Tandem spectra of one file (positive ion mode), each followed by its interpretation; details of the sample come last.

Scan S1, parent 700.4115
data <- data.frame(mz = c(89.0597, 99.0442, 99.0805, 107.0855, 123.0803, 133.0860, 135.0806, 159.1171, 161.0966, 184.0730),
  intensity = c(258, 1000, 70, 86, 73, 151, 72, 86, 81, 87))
Best ion formula, uncertain: C32H62NO15+. (p = 0.54). RT 497 s.

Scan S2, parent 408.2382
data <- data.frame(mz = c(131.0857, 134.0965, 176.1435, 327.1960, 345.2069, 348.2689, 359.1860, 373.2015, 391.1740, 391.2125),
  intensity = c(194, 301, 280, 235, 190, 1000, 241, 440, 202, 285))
Mass differences fit NH3 to 391.2125, H2O + NH3 to 373.2015. Composition C22H34NO6+; not identified further. (p = 0.99). RT 501 s.

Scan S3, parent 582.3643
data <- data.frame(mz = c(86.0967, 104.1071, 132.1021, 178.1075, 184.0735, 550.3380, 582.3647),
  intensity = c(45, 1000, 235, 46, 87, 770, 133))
Mass differences fit CH4O to 550.3380. Best ion formula, uncertain: C31H52NO9+. A better scan would help confirm this. (p = 0.82). RT 511 s.

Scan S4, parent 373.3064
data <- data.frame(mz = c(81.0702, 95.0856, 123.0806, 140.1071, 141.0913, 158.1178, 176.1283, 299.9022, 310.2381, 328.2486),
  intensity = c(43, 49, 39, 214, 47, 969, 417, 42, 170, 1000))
Mass differences fit C2H7N to 328.2486. Best ion formula, uncertain: C20H41N2O4+. (p = 0.71). RT 528 s.

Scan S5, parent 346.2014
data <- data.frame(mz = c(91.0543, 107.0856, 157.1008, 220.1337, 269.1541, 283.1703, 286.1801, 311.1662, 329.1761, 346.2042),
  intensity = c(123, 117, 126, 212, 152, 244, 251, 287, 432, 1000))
Mass differences fit NH3 to 329.1761, C2H4O2 to 286.1801. Low-mass fragments fit 107.0856 C8H11+, 91.0543 C7H7+. RT 533 s.

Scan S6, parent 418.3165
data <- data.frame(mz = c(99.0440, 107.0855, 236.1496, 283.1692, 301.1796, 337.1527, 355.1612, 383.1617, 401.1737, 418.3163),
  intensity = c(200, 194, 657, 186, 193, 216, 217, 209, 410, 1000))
Low-mass fragments fit 107.0855 C8H11+, 99.0440 C5H7O2+. RT 535 s.

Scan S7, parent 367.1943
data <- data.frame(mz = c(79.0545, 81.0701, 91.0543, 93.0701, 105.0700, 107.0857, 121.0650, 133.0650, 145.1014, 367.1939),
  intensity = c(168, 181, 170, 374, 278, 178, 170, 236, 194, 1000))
Candidate ion formulas, none certain: C20H31O4S+ 0.90. The first would be C20H30O4S as [M+H]+. Assuming C20H31O4S+: fragments: 105.0700 C8H9+, 93.0701 C7H9+. RT 540 s.

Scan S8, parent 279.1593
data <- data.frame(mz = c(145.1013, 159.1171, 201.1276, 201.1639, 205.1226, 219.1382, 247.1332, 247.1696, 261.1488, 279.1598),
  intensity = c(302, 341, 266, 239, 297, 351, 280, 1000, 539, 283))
Mass differences fit H2O to 261.1488, CH4O to 247.1332, C2H4O2 to 219.1382. Peaks explained: 261.1488 C16H21O3+, 219.1382 C14H19O2+. Ion C16H23O4+, likely [M+H]+ of C16H22O4; structure open. (p = 0.79). RT 545 s.

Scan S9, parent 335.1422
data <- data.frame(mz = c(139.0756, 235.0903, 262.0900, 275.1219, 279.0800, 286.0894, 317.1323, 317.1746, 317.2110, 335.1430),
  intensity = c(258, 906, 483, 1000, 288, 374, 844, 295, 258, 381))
Mass differences fit H2O to 317.1323, C4H8 to 279.0800, C2H4O2 to 275.1219. Candidate ion formulas, none certain: C17H23N2O3S+ 0.80. The first would be C17H22N2O3S as [M+H]+. Assuming C17H23N2O3S+: fragments: 317.1323 C17H21N2O2S+, 286.0894 C16H16NO2S+, 279.0800 C13H15N2O3S+, 275.1219 C15H19N2OS+, 262.0900 C14H16NO2S+, 235.0903 C12H15N2OS+. RT 545 s.

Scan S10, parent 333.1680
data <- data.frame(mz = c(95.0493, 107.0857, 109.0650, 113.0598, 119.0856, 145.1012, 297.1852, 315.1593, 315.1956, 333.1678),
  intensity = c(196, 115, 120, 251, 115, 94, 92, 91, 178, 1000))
Ion C17H26NaO5+, likely [M+Na]+ of C17H26O5; structure open. Another ion of the same compound would help confirm this. (p = 0.72). RT 550 s.

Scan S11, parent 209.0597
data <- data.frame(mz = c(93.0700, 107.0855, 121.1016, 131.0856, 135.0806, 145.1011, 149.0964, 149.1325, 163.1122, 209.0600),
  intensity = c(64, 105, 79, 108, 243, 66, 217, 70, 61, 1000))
Best ion formula, uncertain: C14H9O2+. RT 551 s.

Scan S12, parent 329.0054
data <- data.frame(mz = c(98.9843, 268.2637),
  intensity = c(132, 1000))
Best ion formula, uncertain: C9H19Cl3O4P+. The selected precursor is its M+2 isotope peak. RT 555 s.

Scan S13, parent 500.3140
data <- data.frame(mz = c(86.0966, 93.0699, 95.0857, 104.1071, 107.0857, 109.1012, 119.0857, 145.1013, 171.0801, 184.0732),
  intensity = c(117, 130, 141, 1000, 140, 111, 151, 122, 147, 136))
Composition C26H47NO6P+; not identified further. A better scan would help confirm this. (p = 0.95). RT 556 s.

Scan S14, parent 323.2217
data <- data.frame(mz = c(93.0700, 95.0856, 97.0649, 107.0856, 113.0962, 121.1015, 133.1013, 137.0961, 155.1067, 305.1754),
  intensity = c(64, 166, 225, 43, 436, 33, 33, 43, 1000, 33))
Main product ions: 155.1067 C9H15O2+, 113.0962 C7H13O+, 97.0649 C6H9O+, 95.0856 C7H11+. Best ion formula, uncertain: C19H31O4+. (p = 0.80). RT 557 s.

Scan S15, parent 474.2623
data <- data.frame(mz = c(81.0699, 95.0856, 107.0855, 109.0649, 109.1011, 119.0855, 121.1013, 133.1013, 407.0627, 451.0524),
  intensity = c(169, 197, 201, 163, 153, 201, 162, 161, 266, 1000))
Composition C23H41NO7P+; not identified further. Class: Glycerophospholipids. A better scan would help confirm this. (p = 0.97). RT 559 s.

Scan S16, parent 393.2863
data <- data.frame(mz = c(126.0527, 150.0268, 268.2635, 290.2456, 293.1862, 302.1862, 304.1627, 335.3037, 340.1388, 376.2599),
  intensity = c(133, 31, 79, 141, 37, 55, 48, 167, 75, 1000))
Mass differences fit NH3 to 376.2599. Candidate ion formulas, none certain: C21H37N4O3+ 0.92. The first would be C21H36N4O3 as [M+H]+. Assuming C21H37N4O3+: assigned ions: 376.2599 C21H34N3O3+, 268.2635 C17H34NO+. RT 561 s.

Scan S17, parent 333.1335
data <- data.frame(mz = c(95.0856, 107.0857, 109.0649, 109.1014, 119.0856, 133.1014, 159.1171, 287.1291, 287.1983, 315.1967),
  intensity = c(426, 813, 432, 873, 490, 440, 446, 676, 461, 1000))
Mass differences fit CH2O2 to 287.1291. Best ion formula, uncertain: C18H21O6+. (p = 0.75). RT 564 s.

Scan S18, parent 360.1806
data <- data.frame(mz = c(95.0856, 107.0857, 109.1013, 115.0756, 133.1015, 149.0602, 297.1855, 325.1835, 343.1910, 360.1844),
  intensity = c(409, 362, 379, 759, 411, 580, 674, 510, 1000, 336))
Composition C20H26NO5+; not identified further. (p = 0.93). RT 591 s.

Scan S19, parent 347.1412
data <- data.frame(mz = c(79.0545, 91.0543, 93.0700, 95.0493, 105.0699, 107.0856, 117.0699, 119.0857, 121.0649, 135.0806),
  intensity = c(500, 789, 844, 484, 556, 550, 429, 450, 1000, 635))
Low-mass fragments fit 135.0806 C9H11O+, 121.0649 C8H9O+, 107.0856 C8H11+, 105.0699 C8H9+, 95.0493 C6H7O+, 93.0700 C7H9+, 91.0543 C7H7+, 79.0545 C6H7+. Candidate ion formulas, none certain: C19H24O4P+ 0.46; C20H24ClO3+ 0.20. RT 593 s.

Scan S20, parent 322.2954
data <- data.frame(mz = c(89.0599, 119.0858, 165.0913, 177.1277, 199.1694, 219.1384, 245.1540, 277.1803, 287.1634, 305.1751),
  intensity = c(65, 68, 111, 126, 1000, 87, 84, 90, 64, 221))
Best ion formula, uncertain: C17H40NO4+. This spectrum alone may not be enough to confirm it. Much of the strong signal is not assigned to this ion. RT 596 s.

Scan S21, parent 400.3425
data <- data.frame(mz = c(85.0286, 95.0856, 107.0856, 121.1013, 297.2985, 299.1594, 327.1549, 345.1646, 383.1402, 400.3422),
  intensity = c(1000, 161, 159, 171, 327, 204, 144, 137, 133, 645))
Best ion formula, uncertain: C23H46NO4+. Class: Fatty Acyls. (p = 0.85). RT 603 s.

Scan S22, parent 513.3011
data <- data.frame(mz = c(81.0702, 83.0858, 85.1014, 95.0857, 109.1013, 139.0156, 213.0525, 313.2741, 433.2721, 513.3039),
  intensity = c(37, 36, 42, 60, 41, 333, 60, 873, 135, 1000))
Low-mass fragments fit 95.0857 C7H11+. Candidate ion formulas, none certain: C29H46NaO4S+ 0.10. RT 604 s.

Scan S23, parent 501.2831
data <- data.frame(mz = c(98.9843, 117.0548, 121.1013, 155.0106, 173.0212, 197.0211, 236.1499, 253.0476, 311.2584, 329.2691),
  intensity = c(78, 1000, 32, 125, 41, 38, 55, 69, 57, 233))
A weak lead: LPG 16:0;O, C22H45O10P, [M+H]+. (p = 0.70). RT 606 s.

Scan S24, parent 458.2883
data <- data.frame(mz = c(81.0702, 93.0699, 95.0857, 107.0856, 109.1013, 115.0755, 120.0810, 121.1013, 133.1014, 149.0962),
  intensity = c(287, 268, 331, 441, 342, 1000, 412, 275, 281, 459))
Low-mass fragments fit 149.0962 C10H13O+, 121.1013 C9H13+, 120.0810 C8H10N+, 115.0755 C6H11O2+, 109.1013 C8H13+, 107.0856 C8H11+, 95.0857 C7H11+, 81.0702 C6H9+. Candidate ion formulas, none certain: C20H45NO8P+ 0.14. RT 608 s.

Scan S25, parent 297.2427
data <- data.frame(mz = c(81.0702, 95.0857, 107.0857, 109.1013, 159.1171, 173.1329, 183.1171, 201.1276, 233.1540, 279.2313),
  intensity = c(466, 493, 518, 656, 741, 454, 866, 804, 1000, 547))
Mass differences fit H2O to 279.2313. Composition C18H33O3+; not identified further. (p = 1.00). RT 612 s.

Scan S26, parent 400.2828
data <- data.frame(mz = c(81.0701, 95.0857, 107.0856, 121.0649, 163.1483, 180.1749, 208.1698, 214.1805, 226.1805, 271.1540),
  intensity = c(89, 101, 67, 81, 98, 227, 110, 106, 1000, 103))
Low-mass fragments fit 163.1483 C12H19+, 121.0649 C8H9O+, 107.0856 C8H11+, 95.0857 C7H11+, 81.0701 C6H9+. RT 619 s.

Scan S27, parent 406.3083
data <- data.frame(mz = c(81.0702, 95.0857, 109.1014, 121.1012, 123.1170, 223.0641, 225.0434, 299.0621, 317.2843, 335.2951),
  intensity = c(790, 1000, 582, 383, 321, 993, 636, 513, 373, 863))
Low-mass fragments fit 123.1170 C9H15+, 121.1012 C9H13+, 109.1014 C8H13+, 95.0857 C7H11+, 81.0702 C6H9+. RT 626 s.

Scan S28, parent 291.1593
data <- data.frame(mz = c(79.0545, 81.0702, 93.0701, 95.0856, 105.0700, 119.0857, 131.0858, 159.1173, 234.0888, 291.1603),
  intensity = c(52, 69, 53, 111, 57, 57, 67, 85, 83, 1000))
Mass differences fit C5H8O4 to 159.1173. Ion C17H23O4+, likely [M+H]+ of C17H22O4; structure open. (p = 0.84). RT 628 s.

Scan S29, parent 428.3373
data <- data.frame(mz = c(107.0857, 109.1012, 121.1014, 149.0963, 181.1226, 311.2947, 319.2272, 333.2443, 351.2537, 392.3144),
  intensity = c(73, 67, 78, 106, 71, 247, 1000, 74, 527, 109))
Best ion formula, uncertain: C24H46NO5+. May be an in-source fragment. Much of the strong signal is not assigned to this ion. RT 631 s.

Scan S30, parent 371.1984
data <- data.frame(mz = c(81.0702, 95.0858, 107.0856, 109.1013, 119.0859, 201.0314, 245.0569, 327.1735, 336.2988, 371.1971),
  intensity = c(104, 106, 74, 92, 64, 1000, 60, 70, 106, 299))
Low-mass fragments fit 119.0859 C9H11+, 109.1013 C8H13+, 107.0856 C8H11+, 95.0858 C7H11+, 81.0702 C6H9+. Candidate ion formulas, none certain: C19H32O5P+ 0.18. RT 632 s.

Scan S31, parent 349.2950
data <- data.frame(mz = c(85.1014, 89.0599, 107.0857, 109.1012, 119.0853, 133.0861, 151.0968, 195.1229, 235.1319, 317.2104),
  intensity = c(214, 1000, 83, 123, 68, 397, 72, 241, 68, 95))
Fragment formulas: 195.1229 C8H19O5+, 151.0968 C6H15O4+, 119.0853 C9H11+, 109.1012 C8H13+, 107.0857 C8H11+, 85.1014 C6H13+. [M+H]+ of C19H40O5; a weak lead is 2-[2-[2-(2-undecoxyethoxy)ethoxy]ethoxy]ethanol, CCCCCCCCCCCOCCOCCOCCOCCO or something close to it. (p = 0.52). RT 633 s.
Possible structures for C19H40O5 [M+H]+ (probability): 2-[2-[2-(2-undecoxyethoxy)ethoxy]ethoxy]ethanol, CCCCCCCCCCCOCCOCCOCCOCCO: 52%; 2-[2-[2-[2-(3-methyldecoxy)ethoxy]ethoxy]ethoxy]ethanol, CCCCCCCC(C)CCOCCOCCOCCOCCO: 5%; something else: 43%

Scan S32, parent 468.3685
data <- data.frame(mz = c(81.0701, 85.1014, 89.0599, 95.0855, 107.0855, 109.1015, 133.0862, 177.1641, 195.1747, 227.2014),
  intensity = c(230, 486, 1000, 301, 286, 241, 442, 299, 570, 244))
Ion C27H50NO5+, likely [M+NH4]+ of C27H46O5; structure open. (p = 0.86). RT 636 s.

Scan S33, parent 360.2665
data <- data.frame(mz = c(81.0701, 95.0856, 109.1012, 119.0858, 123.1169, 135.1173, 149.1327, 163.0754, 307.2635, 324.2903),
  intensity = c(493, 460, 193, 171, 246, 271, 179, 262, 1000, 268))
Mass differences fit HCl to 324.2903. Low-mass fragments fit 149.1327 C11H17+, 135.1173 C10H15+, 123.1169 C9H15+, 119.0858 C9H11+, 109.1012 C8H13+, 95.0856 C7H11+, 81.0701 C6H9+. RT 640 s.

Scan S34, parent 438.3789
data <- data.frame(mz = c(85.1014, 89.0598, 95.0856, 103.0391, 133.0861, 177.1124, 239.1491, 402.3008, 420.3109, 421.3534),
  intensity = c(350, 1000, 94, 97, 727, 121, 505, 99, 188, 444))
Mass differences fit NH3 to 421.3534. Ion C23H52NO6+, likely [M+NH4]+ of C23H48O6; structure open. Class: Organooxygen compounds. (p = 0.78). RT 641 s.
Possible structures for C23H48O6 [M+NH4]+ (probability): 2-[2-[2-[2-(2-tridecoxyethoxy)ethoxy]ethoxy]ethoxy]ethanol, CCCCCCCCCCCCCOCCOCCOCCOCCOCCO: 38%; something else: 62%

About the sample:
Source given for the study: Ocean Environmental Samples
Acquired on: Q Exactive
Study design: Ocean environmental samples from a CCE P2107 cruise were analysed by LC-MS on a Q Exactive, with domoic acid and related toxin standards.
Setting: ocean, CCE P2107 cruise
Method: Q Exactive
Dataset: 220420 CCEP2107JA EnvMetabOrbi
MassIVE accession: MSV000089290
